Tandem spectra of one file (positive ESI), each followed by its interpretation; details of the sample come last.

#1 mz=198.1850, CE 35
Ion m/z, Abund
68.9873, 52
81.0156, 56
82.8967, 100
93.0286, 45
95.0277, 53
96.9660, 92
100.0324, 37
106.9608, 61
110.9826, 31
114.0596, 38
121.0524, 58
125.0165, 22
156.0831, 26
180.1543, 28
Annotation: Ion formula probably C12H24NO+. Much of the strong signal is not assigned to this ion. The spectrum may be mixed. Elutes at 5093 s.

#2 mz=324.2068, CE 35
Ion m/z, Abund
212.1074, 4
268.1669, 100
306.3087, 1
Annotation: Ion formula C20H26N3O+; adduct and structure open. This scan alone may not settle the call. Elutes at 5114 s.

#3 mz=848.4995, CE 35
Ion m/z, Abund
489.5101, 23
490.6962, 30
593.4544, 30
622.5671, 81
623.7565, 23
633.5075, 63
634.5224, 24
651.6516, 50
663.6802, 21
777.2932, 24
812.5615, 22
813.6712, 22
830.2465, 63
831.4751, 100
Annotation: Losses from the precursor: NH3 to 831.4751. No confident formula. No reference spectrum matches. Elutes at 5129 s.

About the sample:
Listed for the study as a whole: Petroselinum crispum, blank sample
Acquired on: LTQ-FT (Thermo Fisher Scientific)
Sample metadata: cultivar: Paramount; tissue: shoot; organism: Petroselinum crispum
Title: LC-MS analysis of parsley
